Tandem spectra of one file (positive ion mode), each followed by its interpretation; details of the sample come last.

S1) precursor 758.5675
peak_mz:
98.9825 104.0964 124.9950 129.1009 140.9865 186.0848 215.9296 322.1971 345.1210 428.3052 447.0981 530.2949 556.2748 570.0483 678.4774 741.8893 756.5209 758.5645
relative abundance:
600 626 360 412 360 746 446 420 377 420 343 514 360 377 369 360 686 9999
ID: Best ion formula, uncertain: C42H81NO8P+. A better scan would help confirm this. Retention 799 s.

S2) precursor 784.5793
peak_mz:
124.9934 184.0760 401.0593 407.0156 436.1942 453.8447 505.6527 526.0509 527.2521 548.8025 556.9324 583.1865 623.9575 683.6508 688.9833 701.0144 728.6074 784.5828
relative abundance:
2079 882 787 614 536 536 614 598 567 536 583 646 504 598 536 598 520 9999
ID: Best ion formula, uncertain: C44H83NO8P+. Retention 808 s.

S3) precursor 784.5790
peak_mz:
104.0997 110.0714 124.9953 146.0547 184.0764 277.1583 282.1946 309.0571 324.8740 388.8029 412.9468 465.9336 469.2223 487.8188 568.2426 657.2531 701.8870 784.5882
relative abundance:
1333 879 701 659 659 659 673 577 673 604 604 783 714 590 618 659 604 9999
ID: Best ion formula, uncertain: C44H83NO8P+. A better scan would help confirm this. Retention 810 s.

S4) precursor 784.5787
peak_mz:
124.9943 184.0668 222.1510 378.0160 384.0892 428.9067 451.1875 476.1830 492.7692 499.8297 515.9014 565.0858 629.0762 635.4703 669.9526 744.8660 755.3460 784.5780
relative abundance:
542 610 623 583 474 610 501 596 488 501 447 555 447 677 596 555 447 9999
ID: Best ion formula, uncertain: C44H83NO8P+. A better scan would help confirm this. Retention 812 s.

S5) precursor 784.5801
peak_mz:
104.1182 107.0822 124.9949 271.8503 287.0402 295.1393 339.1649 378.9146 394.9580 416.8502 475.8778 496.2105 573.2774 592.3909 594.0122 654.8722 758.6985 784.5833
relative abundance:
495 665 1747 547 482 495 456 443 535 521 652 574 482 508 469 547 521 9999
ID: Best ion formula, uncertain: C44H83NO8P+. A better scan would help confirm this. Retention 814 s.

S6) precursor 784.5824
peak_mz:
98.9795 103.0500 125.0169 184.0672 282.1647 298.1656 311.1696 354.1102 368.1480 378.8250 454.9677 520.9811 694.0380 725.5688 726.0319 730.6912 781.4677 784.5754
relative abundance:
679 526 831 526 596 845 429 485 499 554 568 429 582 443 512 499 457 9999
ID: Best ion formula, uncertain: C44H83NO8P+. Retention 816 s.

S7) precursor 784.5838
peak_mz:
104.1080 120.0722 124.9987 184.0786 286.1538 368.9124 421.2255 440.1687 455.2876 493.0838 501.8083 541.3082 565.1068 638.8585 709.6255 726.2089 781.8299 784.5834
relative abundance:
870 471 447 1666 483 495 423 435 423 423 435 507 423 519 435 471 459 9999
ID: Best ion formula, uncertain: C44H83NO8P+. Retention 819 s.

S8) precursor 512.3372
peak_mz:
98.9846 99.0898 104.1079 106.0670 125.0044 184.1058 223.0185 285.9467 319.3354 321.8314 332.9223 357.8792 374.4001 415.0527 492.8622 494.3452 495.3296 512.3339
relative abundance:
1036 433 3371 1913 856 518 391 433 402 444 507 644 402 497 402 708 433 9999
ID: Small ions: 104.1079 C5H14NO+, 99.0898 C5H11N2+. Retention 828 s.

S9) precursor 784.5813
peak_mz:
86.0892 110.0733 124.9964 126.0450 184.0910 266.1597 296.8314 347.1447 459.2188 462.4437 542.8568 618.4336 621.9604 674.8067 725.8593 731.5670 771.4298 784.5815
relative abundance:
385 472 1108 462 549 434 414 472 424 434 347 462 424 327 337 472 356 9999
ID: Best ion formula, uncertain: C44H83NO8P+. Retention 831 s.

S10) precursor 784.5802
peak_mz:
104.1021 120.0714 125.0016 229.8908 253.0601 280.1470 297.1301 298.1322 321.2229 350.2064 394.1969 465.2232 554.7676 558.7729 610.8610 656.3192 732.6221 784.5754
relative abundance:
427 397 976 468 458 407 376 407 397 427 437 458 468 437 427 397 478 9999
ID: Best ion formula, uncertain: C44H83NO8P+. Retention 832 s.

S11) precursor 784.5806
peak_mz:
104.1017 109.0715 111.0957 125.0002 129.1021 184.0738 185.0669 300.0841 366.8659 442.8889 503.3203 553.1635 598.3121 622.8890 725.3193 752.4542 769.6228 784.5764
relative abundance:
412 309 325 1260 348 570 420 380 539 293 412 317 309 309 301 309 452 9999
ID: C44H83NO8P+; most likely C44H82NO8P as [M+H]+. No structure assigned. Retention 840 s.

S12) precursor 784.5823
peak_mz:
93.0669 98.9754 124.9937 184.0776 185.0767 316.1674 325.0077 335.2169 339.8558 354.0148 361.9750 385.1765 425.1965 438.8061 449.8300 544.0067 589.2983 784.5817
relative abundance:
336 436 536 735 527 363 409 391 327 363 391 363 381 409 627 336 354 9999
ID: Best ion formula, uncertain: C44H83NO8P+. Retention 844 s.

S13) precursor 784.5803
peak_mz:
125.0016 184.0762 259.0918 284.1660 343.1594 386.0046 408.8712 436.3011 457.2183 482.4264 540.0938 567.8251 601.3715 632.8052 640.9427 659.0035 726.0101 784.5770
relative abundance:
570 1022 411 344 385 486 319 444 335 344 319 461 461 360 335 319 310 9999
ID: Tentatively the lipid PC 36:3 (C44H82NO8P, [M+H]+). Retention 846 s.

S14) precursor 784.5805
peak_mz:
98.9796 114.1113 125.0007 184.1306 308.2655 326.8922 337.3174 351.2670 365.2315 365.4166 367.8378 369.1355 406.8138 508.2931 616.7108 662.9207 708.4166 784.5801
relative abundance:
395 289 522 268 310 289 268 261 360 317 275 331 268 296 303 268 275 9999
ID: Tentatively the lipid PC 36:3 (C44H82NO8P, [M+H]+). Retention 847 s.

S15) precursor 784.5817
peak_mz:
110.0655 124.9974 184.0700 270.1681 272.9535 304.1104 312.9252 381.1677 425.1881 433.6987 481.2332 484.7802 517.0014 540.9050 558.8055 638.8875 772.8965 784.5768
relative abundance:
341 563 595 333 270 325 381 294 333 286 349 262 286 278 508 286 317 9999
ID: Best ion formula, uncertain: C44H83NO8P+. Retention 848 s.

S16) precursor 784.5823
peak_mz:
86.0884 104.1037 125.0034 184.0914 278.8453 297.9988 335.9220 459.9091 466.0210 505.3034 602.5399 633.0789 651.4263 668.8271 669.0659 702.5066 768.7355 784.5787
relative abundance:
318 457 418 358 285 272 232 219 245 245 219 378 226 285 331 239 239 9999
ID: Best ion formula, uncertain: C44H83NO8P+. Retention 854 s.

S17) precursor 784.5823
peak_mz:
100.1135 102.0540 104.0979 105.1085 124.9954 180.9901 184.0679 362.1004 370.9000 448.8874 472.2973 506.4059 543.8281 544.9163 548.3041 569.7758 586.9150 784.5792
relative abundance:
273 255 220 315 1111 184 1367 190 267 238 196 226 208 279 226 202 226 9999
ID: Best ion formula, uncertain: C44H83NO8P+. Retention 860 s.

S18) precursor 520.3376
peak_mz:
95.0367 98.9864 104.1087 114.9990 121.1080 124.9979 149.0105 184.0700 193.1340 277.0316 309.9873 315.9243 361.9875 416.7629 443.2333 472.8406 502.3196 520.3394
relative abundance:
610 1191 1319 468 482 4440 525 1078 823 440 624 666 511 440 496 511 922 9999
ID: Tentatively the lipid LPC 18:2 (C26H50NO7P, [M+H]+). Retention 861 s.
Peak formulas, by exact mass: 124.9979 C2H6O4P+; 520.3394 precursor

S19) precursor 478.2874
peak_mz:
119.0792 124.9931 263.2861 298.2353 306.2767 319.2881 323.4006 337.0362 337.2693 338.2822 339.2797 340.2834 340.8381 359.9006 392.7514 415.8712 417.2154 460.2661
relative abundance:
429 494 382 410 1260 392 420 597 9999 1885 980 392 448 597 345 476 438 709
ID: Tentatively the lipid LPE 18:2 (C23H44NO7P, [M+H]+). Retention 865 s.
Peak formulas, by exact mass: 298.2353 C17H32NO3+; 306.2767 C20H36NO+; 337.2693 C21H37O3+; 338.2822 C17H41NO3P+

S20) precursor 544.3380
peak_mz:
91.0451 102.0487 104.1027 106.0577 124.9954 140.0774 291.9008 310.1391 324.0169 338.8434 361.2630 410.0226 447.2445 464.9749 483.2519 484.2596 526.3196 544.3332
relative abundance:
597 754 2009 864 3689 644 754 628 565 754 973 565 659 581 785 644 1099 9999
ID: Best ion formula, uncertain: C28H51NO7P+. Retention 868 s.

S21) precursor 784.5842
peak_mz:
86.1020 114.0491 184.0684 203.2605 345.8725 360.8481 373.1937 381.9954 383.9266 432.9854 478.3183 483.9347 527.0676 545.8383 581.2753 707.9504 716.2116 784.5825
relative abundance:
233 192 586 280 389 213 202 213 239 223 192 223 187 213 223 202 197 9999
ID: Best ion formula, uncertain: C44H83NO8P+. Retention 872 s.

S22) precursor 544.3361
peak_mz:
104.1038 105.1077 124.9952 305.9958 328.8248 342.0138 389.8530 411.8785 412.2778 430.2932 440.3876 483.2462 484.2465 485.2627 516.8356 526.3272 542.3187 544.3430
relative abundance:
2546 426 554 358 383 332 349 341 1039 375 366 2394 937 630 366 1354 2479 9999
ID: Neutral losses: H2O to 526.3272, C3H9N to 485.2627. Retention 877 s.

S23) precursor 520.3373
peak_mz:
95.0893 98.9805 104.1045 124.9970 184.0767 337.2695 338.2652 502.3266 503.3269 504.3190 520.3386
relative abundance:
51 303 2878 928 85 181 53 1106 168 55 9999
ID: Composition C26H51NO7P+; not identified further. Retention 878 s.

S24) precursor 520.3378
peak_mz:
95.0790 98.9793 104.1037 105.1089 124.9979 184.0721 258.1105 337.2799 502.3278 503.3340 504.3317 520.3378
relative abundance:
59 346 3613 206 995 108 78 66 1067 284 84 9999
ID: Composition C26H51NO7P+; not identified further. Retention 880 s.

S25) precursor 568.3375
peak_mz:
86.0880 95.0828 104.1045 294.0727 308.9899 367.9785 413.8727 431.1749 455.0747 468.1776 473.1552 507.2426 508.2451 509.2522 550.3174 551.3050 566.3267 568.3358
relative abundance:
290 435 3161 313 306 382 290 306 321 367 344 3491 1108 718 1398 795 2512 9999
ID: Best ion formula, uncertain: C30H51NO7P+. Retention 881 s.

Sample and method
Source: Homo sapiens
Instrument: micrOTOF-Q II
Clinical group: COVID-19 (SARS-CoV-2), hospitalized
Extract: acetonitrile-methanol (1:1)
Material: blood
Method: reverse phase C18, ESI positive, micrOTOF-Q II
Data set: Randomized clinical trial for the treatment of moderate to severe cases of the disease caused by the new coronavirus-2019 with chloroquine and placebo versus chloroquine and colchicine
Accession: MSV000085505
